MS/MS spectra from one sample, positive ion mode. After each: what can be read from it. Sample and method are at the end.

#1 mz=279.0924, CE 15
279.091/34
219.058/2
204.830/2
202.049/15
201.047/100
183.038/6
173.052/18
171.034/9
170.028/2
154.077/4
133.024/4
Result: [M+H]+ of C18H15OP; best candidate, uncertain: Triphenylphosphine oxide, O=P(c1ccccc1)(c1ccccc1)c1ccccc1. Class: Benzene and substituted derivatives. This scan alone may not settle the call. Retention time: 1.6 min.
Ranked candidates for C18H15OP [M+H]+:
0.70 Triphenylphosphine oxide, O=P(c1ccccc1)(c1ccccc1)c1ccccc1
0.30 none of these
Annotated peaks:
279.091 = C18H16OP+ (precursor)
201.047 = C12H10OP+ (C6H6 lost)

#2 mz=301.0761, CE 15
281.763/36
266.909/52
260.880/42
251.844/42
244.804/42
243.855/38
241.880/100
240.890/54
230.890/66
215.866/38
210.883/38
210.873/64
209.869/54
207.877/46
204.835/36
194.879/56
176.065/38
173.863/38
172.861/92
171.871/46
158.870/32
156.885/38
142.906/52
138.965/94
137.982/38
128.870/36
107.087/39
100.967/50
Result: Ion formula probably C18H15NaOP+. This ion alone may not settle the call. Some main peaks are unassigned, so the spectrum may be mixed. Retention time: 1.8 min.

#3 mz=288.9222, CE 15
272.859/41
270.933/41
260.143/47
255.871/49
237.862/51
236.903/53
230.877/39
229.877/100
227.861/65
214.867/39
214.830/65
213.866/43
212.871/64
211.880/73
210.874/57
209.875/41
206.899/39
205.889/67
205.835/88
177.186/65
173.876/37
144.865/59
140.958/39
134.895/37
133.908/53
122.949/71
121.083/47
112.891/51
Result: Precursor loses C6H6 to 210.874, C6H8O6 to 112.891. Formula: undetermined. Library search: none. Retention time: 2.1 min.

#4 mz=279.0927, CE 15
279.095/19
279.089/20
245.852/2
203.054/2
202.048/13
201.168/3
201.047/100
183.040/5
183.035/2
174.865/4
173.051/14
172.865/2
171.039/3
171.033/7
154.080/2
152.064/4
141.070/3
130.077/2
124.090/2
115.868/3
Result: [M+H]+ of C18H15OP; best candidate, uncertain: Triphenylphosphine oxide, O=P(c1ccccc1)(c1ccccc1)c1ccccc1. Class: Benzene and substituted derivatives. This scan alone may not settle the call. Retention time: 2.2 min.
Ranked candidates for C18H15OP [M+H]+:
0.58 Triphenylphosphine oxide, O=P(c1ccccc1)(c1ccccc1)c1ccccc1
0.04 2-diphenylphosphanylphenol, Oc1ccccc1P(c1ccccc1)c1ccccc1
0.03 4-diphenylphosphanylphenol, Oc1ccc(P(c2ccccc2)c2ccccc2)cc1
0.35 none of these
Annotated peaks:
279.095 = C18H16OP+ (precursor)
201.047 = C12H10OP+ (C6H6 lost)

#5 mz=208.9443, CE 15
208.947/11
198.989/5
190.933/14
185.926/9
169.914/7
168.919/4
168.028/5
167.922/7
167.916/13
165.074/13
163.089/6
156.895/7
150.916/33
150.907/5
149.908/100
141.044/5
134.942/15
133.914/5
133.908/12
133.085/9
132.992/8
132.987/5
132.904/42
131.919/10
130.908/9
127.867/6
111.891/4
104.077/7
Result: Reads as inorganic or metal-containing ion. The spectrum may be mixed. Retention time: 2.2 min.

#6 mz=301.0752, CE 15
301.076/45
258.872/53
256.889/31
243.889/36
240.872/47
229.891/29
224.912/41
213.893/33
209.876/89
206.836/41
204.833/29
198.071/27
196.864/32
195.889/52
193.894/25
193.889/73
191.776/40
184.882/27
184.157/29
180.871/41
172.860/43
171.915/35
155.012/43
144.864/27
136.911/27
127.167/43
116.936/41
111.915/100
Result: Ion formula C18H15NaOP+; adduct and structure open. This ion alone may not settle the call. Some main peaks are unassigned, so the spectrum may be mixed. Retention time: 2.3 min.

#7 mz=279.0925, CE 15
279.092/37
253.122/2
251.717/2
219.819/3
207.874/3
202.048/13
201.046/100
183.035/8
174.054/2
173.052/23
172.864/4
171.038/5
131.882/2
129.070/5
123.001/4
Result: [M+H]+ of C18H15OP; best candidate, uncertain: Triphenylphosphine oxide, O=P(c1ccccc1)(c1ccccc1)c1ccccc1. Class: Benzene and substituted derivatives. This scan alone may not settle the call. Retention time: 2.4 min.
Ranked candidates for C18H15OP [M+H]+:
0.70 Triphenylphosphine oxide, O=P(c1ccccc1)(c1ccccc1)c1ccccc1
0.30 none of these
Annotated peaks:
279.092 = C18H16OP+ (precursor)
201.046 = C12H10OP+ (C6H6 lost)

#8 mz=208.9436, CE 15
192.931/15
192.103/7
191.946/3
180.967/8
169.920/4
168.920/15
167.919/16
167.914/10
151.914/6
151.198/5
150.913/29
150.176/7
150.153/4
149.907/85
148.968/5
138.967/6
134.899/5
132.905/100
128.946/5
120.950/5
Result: Reads as inorganic or metal-containing ion. Retention time: 2.7 min.

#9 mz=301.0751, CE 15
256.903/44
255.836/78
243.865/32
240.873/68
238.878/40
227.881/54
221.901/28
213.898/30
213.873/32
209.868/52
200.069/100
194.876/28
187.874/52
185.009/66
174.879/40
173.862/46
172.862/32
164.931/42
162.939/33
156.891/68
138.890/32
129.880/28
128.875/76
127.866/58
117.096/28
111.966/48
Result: Ion formula C18H15NaOP+; adduct and structure open. This ion alone may not settle the call. Some main peaks are unassigned, so the spectrum may be mixed. The spectrum may be mixed. Retention time: 2.8 min.

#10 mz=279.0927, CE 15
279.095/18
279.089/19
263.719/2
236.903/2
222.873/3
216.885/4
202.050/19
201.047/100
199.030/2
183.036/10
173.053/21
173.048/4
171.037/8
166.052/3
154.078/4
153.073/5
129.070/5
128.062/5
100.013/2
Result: [M+H]+ of C18H15OP; best candidate, uncertain: Triphenylphosphine oxide, O=P(c1ccccc1)(c1ccccc1)c1ccccc1. Class: Benzene and substituted derivatives. This scan alone may not settle the call. Retention time: 3.0 min.
Ranked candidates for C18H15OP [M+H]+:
0.70 Triphenylphosphine oxide, O=P(c1ccccc1)(c1ccccc1)c1ccccc1
0.30 none of these
Annotated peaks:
279.095 = C18H16OP+ (precursor)
201.047 = C12H10OP+ (C6H6 lost)

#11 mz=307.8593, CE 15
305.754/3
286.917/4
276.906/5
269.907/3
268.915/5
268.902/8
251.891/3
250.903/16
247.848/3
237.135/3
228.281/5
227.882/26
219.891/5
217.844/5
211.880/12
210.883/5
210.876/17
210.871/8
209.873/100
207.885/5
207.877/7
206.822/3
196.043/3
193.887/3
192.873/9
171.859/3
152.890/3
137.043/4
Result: Reads as inorganic or metal-containing ion. The spectrum may be mixed. Retention time: 3.2 min.

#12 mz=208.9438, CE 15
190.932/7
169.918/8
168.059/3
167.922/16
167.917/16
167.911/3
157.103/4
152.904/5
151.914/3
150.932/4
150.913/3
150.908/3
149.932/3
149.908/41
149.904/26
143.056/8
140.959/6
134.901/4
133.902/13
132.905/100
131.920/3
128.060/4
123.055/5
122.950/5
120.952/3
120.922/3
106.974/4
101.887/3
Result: Reads as inorganic or metal-containing ion. Retention time: 3.3 min.

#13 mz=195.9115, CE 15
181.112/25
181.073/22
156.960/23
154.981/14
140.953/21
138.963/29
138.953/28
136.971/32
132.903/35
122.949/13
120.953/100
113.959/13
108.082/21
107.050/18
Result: Formula: undetermined. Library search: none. Retention time: 3.5 min.

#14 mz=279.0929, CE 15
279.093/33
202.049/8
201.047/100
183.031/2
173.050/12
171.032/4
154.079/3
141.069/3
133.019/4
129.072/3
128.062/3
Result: [M+H]+ of C18H15OP; best candidate, uncertain: Triphenylphosphine oxide, O=P(c1ccccc1)(c1ccccc1)c1ccccc1. Class: Benzene and substituted derivatives. This scan alone may not settle the call. Retention time: 3.5 min.
Ranked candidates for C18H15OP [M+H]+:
0.58 Triphenylphosphine oxide, O=P(c1ccccc1)(c1ccccc1)c1ccccc1
0.42 none of these
Annotated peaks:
279.093 = C18H16OP+ (precursor)
201.047 = C12H10OP+ (C6H6 lost)

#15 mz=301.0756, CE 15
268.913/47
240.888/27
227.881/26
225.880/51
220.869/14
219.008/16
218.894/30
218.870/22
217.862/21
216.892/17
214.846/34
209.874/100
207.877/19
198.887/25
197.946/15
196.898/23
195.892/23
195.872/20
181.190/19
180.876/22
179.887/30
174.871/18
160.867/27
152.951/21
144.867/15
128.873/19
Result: Ion formula probably C18H15NaOP+. This ion alone may not settle the call. Some main peaks are unassigned, so the spectrum may be mixed. The spectrum may be mixed. Retention time: 3.6 min.

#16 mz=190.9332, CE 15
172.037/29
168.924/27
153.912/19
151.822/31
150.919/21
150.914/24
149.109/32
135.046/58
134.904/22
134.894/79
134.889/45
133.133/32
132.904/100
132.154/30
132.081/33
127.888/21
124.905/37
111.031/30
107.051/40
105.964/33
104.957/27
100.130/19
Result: Formula: undetermined. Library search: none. Retention time: 3.7 min.

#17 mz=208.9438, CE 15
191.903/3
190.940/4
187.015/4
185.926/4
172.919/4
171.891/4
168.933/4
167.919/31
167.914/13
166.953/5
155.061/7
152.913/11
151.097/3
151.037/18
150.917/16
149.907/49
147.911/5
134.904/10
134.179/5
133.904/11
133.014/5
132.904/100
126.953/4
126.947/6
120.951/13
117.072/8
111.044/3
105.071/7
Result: Reads as inorganic or metal-containing ion. This scan alone may not settle the call. Retention time: 3.8 min.

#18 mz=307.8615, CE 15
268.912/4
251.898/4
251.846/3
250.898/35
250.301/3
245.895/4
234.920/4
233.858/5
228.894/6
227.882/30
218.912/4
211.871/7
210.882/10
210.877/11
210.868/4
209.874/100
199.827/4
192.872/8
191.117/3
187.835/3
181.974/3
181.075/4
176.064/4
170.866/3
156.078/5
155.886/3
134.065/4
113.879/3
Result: Reads as inorganic or metal-containing ion. Retention time: 3.9 min.

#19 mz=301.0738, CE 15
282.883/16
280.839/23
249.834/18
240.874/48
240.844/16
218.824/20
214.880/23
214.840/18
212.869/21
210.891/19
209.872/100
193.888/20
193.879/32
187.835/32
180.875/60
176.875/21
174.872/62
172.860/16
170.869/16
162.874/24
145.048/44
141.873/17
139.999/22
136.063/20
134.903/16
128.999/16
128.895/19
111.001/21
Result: Ion formula probably C18H15NaOP+. This ion alone may not settle the call. Some main peaks are unassigned, so the spectrum may be mixed. Retention time: 3.9 min.

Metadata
MS platform: Waters SYNAPT G2-S
